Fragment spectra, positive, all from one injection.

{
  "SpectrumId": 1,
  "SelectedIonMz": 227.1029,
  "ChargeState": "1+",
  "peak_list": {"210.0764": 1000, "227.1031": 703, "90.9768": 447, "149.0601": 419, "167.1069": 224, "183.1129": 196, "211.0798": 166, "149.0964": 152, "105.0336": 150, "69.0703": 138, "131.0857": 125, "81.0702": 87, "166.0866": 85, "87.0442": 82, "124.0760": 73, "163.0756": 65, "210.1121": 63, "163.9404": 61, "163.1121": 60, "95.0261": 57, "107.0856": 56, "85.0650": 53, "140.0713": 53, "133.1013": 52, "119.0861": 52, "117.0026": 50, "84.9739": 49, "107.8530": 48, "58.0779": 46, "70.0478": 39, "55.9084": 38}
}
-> Ion C10H15N2O4+, likely [M+H]+ of C10H14N2O4; structure open. Retention 92 s.
Peak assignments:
- 69.0703 C5H9+
- 81.0702 C6H9+
- 85.0650 C5H9O+
- 87.0442 C4H7O2+
- 105.0336 C7H5O+
- 107.0856 C8H11+
- 119.0861 C9H11+
- 124.0760 C7H10NO+
- 140.0713 C7H10NO2+
- 149.0601 C9H9O2+
- 166.0866 C9H12NO2+
- 183.1129 C9H15N2O2+
- 210.0764 C10H12NO4+
- 227.1031 C10H15N2O4+ (precursor)
Chance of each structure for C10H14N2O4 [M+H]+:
- Porphobilinogen, NCc1[nH]cc(CCC(=O)O)c1CC(=O)O: 0.27
- something else: 0.73

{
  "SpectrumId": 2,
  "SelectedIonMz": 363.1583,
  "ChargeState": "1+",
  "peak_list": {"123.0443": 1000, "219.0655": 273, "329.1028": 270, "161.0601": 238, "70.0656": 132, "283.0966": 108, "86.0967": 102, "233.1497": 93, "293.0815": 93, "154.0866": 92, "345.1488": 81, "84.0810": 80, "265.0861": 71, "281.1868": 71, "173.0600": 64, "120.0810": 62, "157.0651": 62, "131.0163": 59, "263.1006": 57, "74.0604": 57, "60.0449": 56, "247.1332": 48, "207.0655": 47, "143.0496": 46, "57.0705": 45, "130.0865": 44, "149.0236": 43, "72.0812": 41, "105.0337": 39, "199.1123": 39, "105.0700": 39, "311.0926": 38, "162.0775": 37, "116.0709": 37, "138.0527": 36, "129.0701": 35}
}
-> Fragments with one fitting formula: 154.0866 C8H12NO2+, 123.0443 C7H7O2+, 120.0810 C8H10N+, 86.0967 C5H12N+, 84.0810 C5H10N+, 74.0604 C3H8NO+, 70.0656 C4H8N+, 60.0449 C2H6NO+. Tentative formulas, best first: C15H27N2O6S+ (89% of fragment height). Retention 132 s.

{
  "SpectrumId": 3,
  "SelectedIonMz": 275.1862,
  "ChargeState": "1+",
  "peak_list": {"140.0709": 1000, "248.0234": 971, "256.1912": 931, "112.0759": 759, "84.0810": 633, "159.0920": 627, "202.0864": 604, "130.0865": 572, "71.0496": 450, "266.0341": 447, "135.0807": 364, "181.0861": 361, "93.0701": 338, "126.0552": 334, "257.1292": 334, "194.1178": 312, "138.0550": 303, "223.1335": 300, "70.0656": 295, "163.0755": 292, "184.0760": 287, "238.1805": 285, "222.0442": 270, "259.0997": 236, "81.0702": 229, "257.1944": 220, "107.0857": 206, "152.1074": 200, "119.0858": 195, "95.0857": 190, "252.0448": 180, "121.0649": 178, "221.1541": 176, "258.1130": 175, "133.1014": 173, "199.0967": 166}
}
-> Neutral losses: 3 H2O to 221.1541. Fragments with one fitting formula: 159.0920 C10H11N2+, 152.1074 C9H14NO+, 112.0759 C6H10NO+, 95.0857 C7H11+, 84.0810 C5H10N+, 81.0702 C6H9+, 71.0496 C4H7O+, 70.0656 C4H8N+. Possible markers: 159.0920 (tryptophan immonium), 84.0810 (lysine or pipecolate immonium), 70.0656 (proline immonium). Retention 139 s.

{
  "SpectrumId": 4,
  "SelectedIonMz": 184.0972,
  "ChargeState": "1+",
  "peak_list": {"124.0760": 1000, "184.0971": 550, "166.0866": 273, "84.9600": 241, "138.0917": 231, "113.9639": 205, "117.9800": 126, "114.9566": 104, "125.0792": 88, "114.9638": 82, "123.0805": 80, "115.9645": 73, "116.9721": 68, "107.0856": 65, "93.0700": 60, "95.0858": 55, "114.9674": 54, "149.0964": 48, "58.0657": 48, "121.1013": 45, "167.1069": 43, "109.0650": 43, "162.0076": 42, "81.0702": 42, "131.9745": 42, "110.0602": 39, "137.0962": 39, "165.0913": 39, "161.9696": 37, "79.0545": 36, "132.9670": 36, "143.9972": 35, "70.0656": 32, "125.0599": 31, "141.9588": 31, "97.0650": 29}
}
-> Ion C9H14NO3+, likely [M+H]+ of C9H13NO3; structure open. Retention 142 s.
Peak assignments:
- 58.0657 C3H8N+
- 81.0702 C6H9+
- 93.0700 C7H9+
- 95.0858 C7H11+
- 107.0856 C8H11+
- 109.0650 C7H9O+
- 123.0805 C8H11O+
- 124.0760 C7H10NO+
- 138.0917 C8H12NO+
- 166.0866 C9H12NO2+
- 184.0971 C9H14NO3+ (precursor)
Chance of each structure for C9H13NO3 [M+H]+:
- CC1(C)OC(=O)C2C(=O)NCCC21: 0.07
- O=C(O)CC12CCCN1C(=O)CC2 (in silico): 0.04
- something else: 0.89

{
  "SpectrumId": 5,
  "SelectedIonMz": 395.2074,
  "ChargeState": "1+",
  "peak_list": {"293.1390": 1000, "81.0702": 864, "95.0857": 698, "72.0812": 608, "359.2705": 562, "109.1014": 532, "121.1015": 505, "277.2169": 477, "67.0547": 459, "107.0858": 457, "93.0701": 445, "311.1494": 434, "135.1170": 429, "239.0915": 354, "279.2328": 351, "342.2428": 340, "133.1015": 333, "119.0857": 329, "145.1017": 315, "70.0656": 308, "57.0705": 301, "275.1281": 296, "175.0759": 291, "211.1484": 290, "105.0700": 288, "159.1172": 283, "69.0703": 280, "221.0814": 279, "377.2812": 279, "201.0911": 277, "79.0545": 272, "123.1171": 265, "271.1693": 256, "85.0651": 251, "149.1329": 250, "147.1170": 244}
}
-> Fragments with one fitting formula: 159.1172 C12H15+, 149.1329 C11H17+, 147.1170 C11H15+, 145.1017 C11H13+, 135.1170 C10H15+, 133.1015 C10H13+, 123.1171 C9H15+, 119.0857 C9H11+, 109.1014 C8H13+, 107.0858 C8H11+, 105.0700 C8H9+, 95.0857 C7H11+, 93.0701 C7H9+, 85.0651 C5H9O+, 81.0702 C6H9+, 79.0545 C6H7+, 72.0812 C4H10N+, 70.0656 C4H8N+, 69.0703 C5H9+, 67.0547 C5H7+, 57.0705 C4H9+. Possible markers: 70.0656 (proline immonium). Retention 208 s.

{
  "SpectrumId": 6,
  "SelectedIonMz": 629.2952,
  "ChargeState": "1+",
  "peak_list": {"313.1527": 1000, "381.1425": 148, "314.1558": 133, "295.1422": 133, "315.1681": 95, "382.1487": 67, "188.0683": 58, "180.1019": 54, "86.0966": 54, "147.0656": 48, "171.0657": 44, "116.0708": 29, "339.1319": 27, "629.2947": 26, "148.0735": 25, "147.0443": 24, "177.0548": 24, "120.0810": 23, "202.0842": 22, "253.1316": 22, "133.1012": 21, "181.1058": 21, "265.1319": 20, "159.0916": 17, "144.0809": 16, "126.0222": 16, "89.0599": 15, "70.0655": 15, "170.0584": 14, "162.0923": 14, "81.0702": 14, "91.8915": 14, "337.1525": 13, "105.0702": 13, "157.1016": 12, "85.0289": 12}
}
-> Ion C33H42N4NaO7+, likely [M+Na]+ of C33H42N4O7; structure open. Retention 225 s.
Peak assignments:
- 86.0966 C5H12N+
- 147.0656 C6H11O4+
- 171.0657 C8H11O4+
- 180.1019 C10H14NO2+
- 188.0683 C9H11NNaO2+
- 295.1422 C16H20N2NaO2+
- 313.1527 C16H22N2NaO3+
- 315.1681 C16H24N2NaO3+
- 381.1425 C19H22N2NaO5+
- 629.2947 C33H42N4NaO7+ (precursor)

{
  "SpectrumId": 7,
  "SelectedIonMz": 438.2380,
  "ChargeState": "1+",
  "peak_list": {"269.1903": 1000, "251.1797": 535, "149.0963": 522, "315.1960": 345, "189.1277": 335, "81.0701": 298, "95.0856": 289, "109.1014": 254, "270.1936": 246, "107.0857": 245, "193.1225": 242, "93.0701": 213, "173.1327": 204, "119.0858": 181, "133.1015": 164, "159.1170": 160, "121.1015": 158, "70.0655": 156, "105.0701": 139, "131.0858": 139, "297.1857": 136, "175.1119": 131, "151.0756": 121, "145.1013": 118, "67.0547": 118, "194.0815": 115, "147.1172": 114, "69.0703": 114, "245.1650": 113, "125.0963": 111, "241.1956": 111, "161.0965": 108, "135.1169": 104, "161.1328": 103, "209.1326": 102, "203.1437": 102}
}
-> Fragments with one fitting formula: 173.1327 C13H17+, 161.1328 C12H17+, 159.1170 C12H15+, 149.0963 C10H13O+, 147.1172 C11H15+, 145.1013 C11H13+, 135.1169 C10H15+, 133.1015 C10H13+, 131.0858 C10H11+, 125.0963 C8H13O+, 119.0858 C9H11+, 109.1014 C8H13+, 107.0857 C8H11+, 105.0701 C8H9+, 95.0856 C7H11+, 93.0701 C7H9+, 81.0701 C6H9+, 70.0655 C4H8N+, 69.0703 C5H9+, 67.0547 C5H7+. Possible markers: 70.0655 (proline immonium). Retention 234 s.

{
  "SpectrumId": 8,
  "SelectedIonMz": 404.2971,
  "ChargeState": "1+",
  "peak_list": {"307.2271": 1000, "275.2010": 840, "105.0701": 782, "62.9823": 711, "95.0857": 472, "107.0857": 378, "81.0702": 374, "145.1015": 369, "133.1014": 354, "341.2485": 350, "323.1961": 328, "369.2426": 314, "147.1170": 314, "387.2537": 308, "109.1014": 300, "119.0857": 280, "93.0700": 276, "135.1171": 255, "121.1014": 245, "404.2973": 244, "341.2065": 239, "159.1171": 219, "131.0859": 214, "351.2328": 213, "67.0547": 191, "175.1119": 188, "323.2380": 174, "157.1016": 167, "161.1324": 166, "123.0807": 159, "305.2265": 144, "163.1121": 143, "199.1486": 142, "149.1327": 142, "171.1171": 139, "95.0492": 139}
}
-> Fragments with one fitting formula: 171.1171 C13H15+, 163.1121 C11H15O+, 161.1324 C12H17+, 159.1171 C12H15+, 157.1016 C12H13+, 149.1327 C11H17+, 147.1170 C11H15+, 145.1015 C11H13+, 135.1171 C10H15+, 133.1014 C10H13+, 131.0859 C10H11+, 123.0807 C8H11O+, 119.0857 C9H11+, 109.1014 C8H13+, 107.0857 C8H11+, 105.0701 C8H9+, 95.0857 C7H11+, 95.0492 C6H7O+, 93.0700 C7H9+, 81.0702 C6H9+, 67.0547 C5H7+. Retention 240 s.

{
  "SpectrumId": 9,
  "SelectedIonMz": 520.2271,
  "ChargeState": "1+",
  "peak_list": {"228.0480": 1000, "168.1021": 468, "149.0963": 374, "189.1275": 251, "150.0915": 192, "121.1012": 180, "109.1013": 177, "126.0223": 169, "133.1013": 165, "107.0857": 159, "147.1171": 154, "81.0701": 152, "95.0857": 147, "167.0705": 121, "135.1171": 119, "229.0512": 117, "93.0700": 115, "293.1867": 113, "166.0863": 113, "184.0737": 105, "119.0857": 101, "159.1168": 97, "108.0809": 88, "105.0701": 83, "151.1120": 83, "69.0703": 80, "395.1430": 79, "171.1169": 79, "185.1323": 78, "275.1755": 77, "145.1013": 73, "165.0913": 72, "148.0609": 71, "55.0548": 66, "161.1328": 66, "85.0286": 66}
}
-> Fragments with one fitting formula: 171.1169 C13H15+, 165.0913 C10H13O2+, 161.1328 C12H17+, 159.1168 C12H15+, 151.1120 C10H15O+, 150.0915 C9H12NO+, 149.0963 C10H13O+, 148.0609 C5H10NO4+, 147.1171 C11H15+, 145.1013 C11H13+, 135.1171 C10H15+, 133.1013 C10H13+, 119.0857 C9H11+, 109.1013 C8H13+, 108.0809 C7H10N+, 107.0857 C8H11+, 105.0701 C8H9+, 95.0857 C7H11+, 93.0700 C7H9+, 85.0286 C4H5O2+, 81.0701 C6H9+, 69.0703 C5H9+, 55.0548 C4H7+. Tentative formulas, best first: C29H34N3O4S+ (96% of fragment height). Retention 250 s.

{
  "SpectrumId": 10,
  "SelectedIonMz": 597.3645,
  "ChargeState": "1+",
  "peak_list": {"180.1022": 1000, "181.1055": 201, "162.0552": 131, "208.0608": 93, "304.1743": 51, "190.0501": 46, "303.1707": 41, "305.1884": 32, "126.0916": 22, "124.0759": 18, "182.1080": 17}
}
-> Tentatively Stercobilinogen, CCC1C(=O)NC(Cc2[nH]c(Cc3[nH]c(CC4NC(=O)C(C)C4CC)c(C)c3CCC(=O)O)c(CCC(=O)O)c2C)C1C (C33H48N4O6, [M+H]+). This ion alone may not settle the call. Retention 260 s.
Peak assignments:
- 162.0552 C9H8NO2+
- 180.1022 C10H14NO2+
- 190.0501 C10H8NO3+
- 208.0608 C10H10NO4+
- 303.1707 C17H23N2O3+

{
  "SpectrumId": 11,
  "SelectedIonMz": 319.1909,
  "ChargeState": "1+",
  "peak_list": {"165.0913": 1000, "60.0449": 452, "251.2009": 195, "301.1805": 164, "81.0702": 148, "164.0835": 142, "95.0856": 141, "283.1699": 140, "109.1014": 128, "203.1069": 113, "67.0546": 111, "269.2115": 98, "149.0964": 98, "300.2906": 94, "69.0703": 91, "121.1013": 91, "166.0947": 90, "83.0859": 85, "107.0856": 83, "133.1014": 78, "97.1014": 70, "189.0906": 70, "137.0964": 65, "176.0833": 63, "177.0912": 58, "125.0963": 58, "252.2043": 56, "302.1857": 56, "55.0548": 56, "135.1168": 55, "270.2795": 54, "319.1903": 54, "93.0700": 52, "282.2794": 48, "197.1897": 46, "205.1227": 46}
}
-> Ion C19H27O4+, likely [M+H]+ of C19H26O4; structure open. Retention 279 s.
Peak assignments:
- 55.0548 C4H7+
- 67.0546 C5H7+
- 69.0703 C5H9+
- 81.0702 C6H9+
- 83.0859 C6H11+
- 93.0700 C7H9+
- 95.0856 C7H11+
- 97.1014 C7H13+
- 107.0856 C8H11+
- 109.1014 C8H13+
- 125.0963 C8H13O+
- 133.1014 C10H13+
- 135.1168 C10H15+
- 137.0964 C9H13O+
- 149.0964 C10H13O+
- 164.0835 C10H12O2+•
- 165.0913 C10H13O2+
- 177.0912 C11H13O2+
- 189.0906 C12H13O2+
- 203.1069 C13H15O2+
- 205.1227 C13H17O2+
- 283.1699 C19H23O2+
- 301.1805 C19H25O3+
- 319.1903 C19H27O4+ (precursor)

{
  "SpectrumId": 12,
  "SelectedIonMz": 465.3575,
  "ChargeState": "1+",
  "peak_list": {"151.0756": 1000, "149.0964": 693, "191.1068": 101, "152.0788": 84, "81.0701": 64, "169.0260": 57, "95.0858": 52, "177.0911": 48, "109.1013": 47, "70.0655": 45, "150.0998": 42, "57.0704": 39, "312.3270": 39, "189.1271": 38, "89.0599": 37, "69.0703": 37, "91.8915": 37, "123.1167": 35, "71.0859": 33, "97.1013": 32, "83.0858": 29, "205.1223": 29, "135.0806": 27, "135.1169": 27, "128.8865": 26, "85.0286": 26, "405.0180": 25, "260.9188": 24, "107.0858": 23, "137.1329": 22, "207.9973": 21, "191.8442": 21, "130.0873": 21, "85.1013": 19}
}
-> Ion C28H49O5+, likely [M+H]+ of C28H48O5; structure open. Likely class: Prenol lipids. Retention 337 s.
Peak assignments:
- 81.0701 C6H9+
- 95.0858 C7H11+
- 109.1013 C8H13+
- 149.0964 C10H13O+
- 151.0756 C9H11O2+
- 177.0911 C11H13O2+
- 191.1068 C12H15O2+
Chance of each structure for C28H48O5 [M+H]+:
- Cc1c(O)cc2c(c1C)OC(C)(CCCC(C)CCCC(C)(O)CCC(O)C(C)(C)O)CC2 (in silico): 0.13
- Cc1cc(O)c(C)c(CCC(C)(O)CCCC(C)CCCC(C)CCCC(C)C(=O)O)c1O (in silico): 0.03
- something else: 0.84

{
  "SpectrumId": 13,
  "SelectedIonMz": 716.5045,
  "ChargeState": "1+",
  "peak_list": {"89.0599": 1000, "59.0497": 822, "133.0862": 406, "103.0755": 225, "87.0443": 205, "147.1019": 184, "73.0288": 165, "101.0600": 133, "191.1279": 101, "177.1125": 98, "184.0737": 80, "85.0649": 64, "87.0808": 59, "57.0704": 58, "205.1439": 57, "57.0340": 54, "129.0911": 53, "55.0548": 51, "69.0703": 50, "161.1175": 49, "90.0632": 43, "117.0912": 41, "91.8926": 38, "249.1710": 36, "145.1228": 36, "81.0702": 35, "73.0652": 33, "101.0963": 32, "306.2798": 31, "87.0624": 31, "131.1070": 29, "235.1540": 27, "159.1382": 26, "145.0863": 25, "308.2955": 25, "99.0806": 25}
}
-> Fragments with one fitting formula: 147.1019 C7H15O3+, 133.0862 C6H13O3+, 129.0911 C7H13O2+, 103.0755 C5H11O2+, 101.0600 C5H9O2+, 89.0599 C4H9O2+, 87.0808 C5H11O+, 87.0443 C4H7O2+, 85.0649 C5H9O+, 73.0288 C3H5O2+, 59.0497 C3H7O+, 57.0704 C4H9+, 57.0340 C3H5O+, 55.0548 C4H7+. Possible markers: 133.0862 (polyethylene glycol unit), 89.0599 (polyethylene glycol unit). Retention 402 s.

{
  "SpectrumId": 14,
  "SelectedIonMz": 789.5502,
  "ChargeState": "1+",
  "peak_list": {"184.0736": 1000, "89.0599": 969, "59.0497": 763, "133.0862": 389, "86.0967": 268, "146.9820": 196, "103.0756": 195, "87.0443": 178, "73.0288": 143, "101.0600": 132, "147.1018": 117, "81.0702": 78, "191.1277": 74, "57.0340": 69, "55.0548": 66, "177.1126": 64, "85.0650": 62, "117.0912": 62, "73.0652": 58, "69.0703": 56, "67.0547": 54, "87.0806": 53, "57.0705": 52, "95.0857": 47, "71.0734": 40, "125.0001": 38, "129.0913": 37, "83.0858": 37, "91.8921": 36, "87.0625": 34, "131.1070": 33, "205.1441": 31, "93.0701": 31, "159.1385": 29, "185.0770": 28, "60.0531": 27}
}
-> Fragments with one fitting formula: 147.1018 C7H15O3+, 133.0862 C6H13O3+, 117.0912 C6H13O2+, 103.0756 C5H11O2+, 101.0600 C5H9O2+, 89.0599 C4H9O2+, 87.0806 C5H11O+, 87.0443 C4H7O2+, 86.0967 C5H12N+, 85.0650 C5H9O+, 81.0702 C6H9+, 73.0652 C4H9O+, 73.0288 C3H5O2+, 69.0703 C5H9+, 67.0547 C5H7+, 59.0497 C3H7O+, 57.0705 C4H9+, 57.0340 C3H5O+, 55.0548 C4H7+. Possible markers: 133.0862 (polyethylene glycol unit), 89.0599 (polyethylene glycol unit). Retention 410 s.

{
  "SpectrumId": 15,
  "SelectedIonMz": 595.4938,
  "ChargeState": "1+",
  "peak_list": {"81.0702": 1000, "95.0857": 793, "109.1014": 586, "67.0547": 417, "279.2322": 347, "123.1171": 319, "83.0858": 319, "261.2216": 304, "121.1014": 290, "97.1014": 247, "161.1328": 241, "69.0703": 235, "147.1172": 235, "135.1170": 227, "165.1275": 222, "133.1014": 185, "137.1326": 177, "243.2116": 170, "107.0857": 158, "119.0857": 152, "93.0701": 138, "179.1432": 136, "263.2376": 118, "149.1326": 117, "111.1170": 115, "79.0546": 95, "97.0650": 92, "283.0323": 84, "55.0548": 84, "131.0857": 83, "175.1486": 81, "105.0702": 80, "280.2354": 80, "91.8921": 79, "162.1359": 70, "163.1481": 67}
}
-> Ion formula probably C36H67O6+. Retention 414 s.
Peak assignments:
- 55.0548 C4H7+
- 67.0547 C5H7+
- 69.0703 C5H9+
- 79.0546 C6H7+
- 81.0702 C6H9+
- 83.0858 C6H11+
- 93.0701 C7H9+
- 95.0857 C7H11+
- 97.0650 C6H9O+
- 97.1014 C7H13+
- 105.0702 C8H9+
- 107.0857 C8H11+
- 109.1014 C8H13+
- 111.1170 C8H15+
- 119.0857 C9H11+
- 123.1171 C9H15+
- 131.0857 C10H11+
- 133.1014 C10H13+
- 135.1170 C10H15+
- 137.1326 C10H17+
- 147.1172 C11H15+
- 149.1326 C11H17+
- 161.1328 C12H17+
- 163.1481 C12H19+
- 165.1275 C11H17O+
- 175.1486 C13H19+
- 179.1432 C12H19O+
- 243.2116 C18H27+
- 261.2216 C18H29O+
- 263.2376 C18H31O+
- 279.2322 C18H31O2+

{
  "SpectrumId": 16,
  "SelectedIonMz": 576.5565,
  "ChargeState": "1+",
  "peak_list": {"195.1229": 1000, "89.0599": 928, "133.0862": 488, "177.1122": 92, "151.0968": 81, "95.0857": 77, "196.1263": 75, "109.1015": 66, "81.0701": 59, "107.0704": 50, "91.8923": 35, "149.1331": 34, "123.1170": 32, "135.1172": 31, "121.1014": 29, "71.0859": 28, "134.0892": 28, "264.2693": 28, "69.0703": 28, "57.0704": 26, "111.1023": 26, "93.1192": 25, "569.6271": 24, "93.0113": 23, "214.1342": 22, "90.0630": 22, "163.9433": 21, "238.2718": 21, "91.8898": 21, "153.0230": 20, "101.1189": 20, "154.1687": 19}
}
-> Ion C34H74NO5+, likely [M+NH4]+ of C34H70O5; structure open. Retention 459 s.
Peak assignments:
- 81.0701 C6H9+
- 95.0857 C7H11+
- 107.0704 C4H11O3+
- 109.1015 C8H13+
- 151.0968 C6H15O4+
- 195.1229 C8H19O5+
Chance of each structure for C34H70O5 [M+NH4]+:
- CCCCCCCCCCCCCCCCCCCCCCCCCCOCCOCCOCCOCCO (in silico): 0.17
- CCCCCCCCCCCCCOCCOCCOCCOCCOCCCCCCCCCCCCC: 0.07
- something else: 0.76

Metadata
Organism: Mus musculus
Acquired on: Q Exactive
Preparation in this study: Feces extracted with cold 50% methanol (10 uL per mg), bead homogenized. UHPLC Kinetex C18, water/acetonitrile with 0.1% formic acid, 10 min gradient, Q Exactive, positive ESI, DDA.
Material: feces
Method: C18 positive mode DDA Q Exactive
Data set: Maternal Infant Mouse Antibiotics
Keywords: antibiotics, milk
